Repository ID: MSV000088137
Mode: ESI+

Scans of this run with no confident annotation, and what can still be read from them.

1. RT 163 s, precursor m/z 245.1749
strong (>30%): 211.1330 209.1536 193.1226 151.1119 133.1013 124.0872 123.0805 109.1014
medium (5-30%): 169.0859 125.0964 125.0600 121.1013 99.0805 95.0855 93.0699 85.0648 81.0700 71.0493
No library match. No formula scored well. Neutral losses: 2 H2O to 209.1536. Small ions: 125.0964 C8H13O+, 124.0872 C6H10N3+, 109.1014 C8H13+, 99.0805 C6H11O+, 95.0855 C7H11+, 85.0648 C5H9O+, 81.0700 C6H9+, 71.0493 C4H7O+.

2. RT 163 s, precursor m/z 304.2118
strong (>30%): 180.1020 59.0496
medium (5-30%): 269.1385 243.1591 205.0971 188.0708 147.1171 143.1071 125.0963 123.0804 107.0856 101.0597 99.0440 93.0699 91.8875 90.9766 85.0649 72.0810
Ion C15H30NO5+, likely [M+NH4]+ of C15H26O5; structure open. A better scan would help confirm this.
Assigned peaks: 243.1591 C13H23O4+ (C2H7NO lost) | 147.1171 C11H15+ | 143.1071 C8H15O2+ | 125.0963 C8H13O+ | 123.0804 C8H11O+ | 107.0856 C8H11+ | 101.0597 C5H9O2+ | 99.0440 C5H7O2+ | 93.0699 C7H9+ | 85.0649 C5H9O+ | 59.0496 C3H7O+

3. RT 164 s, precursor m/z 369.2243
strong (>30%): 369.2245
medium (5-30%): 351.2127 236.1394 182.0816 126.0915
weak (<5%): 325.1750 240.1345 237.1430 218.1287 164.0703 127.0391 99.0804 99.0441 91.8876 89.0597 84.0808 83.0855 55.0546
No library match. No formula scored well. Small ions: 127.0391 C6H7O3+, 126.0915 C7H12NO+, 99.0804 C6H11O+, 99.0441 C5H7O2+, 89.0597 C4H9O2+, 84.0808 C5H10N+, 83.0855 C6H11+, 55.0546 C4H7+. Often a marker: 84.0808 (lysine or pipecolate immonium); isomers are possible.

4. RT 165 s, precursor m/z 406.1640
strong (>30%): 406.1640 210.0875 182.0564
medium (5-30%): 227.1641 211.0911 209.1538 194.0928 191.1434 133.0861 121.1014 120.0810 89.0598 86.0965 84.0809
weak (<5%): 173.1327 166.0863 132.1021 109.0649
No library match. Candidate ion formulas, none certain: C16H28N3O7S+ 0.61. Top candidate: [M+H]+ of C16H27N3O7S. Assuming C16H28N3O7S+: assigned ions: 227.1641 C13H23O3+, 210.0875 C9H12N3O3+, 209.1538 C13H21O2+, 194.0928 C9H12N3O2+, 191.1434 C13H19O+, 182.0564 C7H8N3O3+, 166.0863 C9H12NO2+, 133.0861 C6H13O3+, 121.1014 C9H13+, 120.0810 C8H10N+, 109.0649 C7H9O+, 89.0598 C4H9O2+, 86.0965 C5H12N+, 84.0809 C5H10N+.

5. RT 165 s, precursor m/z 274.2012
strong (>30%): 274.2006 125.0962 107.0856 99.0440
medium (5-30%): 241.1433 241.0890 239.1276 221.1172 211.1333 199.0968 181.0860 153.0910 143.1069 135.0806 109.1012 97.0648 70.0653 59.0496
Ion C14H28NO4+, likely [M+NH4]+ of C14H24O4; structure open.
Assigned peaks: 274.2006 precursor | 211.1333 C12H19O3+ (C2H9NO lost) | 143.1069 C8H15O2+ | 135.0806 C9H11O+ | 125.0962 C8H13O+ | 109.1012 C8H13+ | 107.0856 C8H11+ | 99.0440 C5H7O2+ | 97.0648 C6H9O+ | 59.0496 C3H7O+

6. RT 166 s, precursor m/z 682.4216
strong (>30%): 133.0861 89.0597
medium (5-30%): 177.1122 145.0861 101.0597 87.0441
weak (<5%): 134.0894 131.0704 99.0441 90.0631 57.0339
Ion C29H64NO16+, likely [M+NH4]+ of C29H60O16; structure open.
Assigned peaks: 177.1122 C8H17O4+ | 145.0861 C7H13O3+ | 133.0861 C6H13O3+ | 101.0597 C5H9O2+ | 89.0597 C4H9O2+ | 87.0441 C4H7O2+
Possible structures for C29H60O16 [M+NH4]+ (probability): OCCOCCOCCOCCOCCOCCOCCOCC(O)COCCOCCOCCOCCOCCOCCO (in silico): 9% | COC(O)COCCOCCOCCOCCOCCOCCOCCOCCOCCOCCOCCOCCOCCO: 5% | OCCOCCOCCOCCOCCOCCOCC(O)CC(O)COCCOCCOCCOCCOCCOCCO (in silico): 3% | other: 83%

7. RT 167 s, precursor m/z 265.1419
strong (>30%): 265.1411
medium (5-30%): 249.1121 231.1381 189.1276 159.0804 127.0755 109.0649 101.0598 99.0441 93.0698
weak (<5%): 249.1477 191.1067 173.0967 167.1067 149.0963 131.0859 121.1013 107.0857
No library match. No formula scored well. Small ions: 149.0963 C10H13O+, 131.0859 C10H11+, 127.0755 C7H11O2+, 121.1013 C9H13+, 109.0649 C7H9O+, 107.0857 C8H11+, 101.0598 C5H9O2+, 99.0441 C5H7O2+, 93.0698 C7H9+.

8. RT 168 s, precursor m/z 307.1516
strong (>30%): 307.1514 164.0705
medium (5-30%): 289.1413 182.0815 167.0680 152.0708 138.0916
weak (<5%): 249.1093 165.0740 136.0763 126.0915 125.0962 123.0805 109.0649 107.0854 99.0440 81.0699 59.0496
Ion formula C15H24NaO5+; adduct and structure open. A better scan would help confirm this.
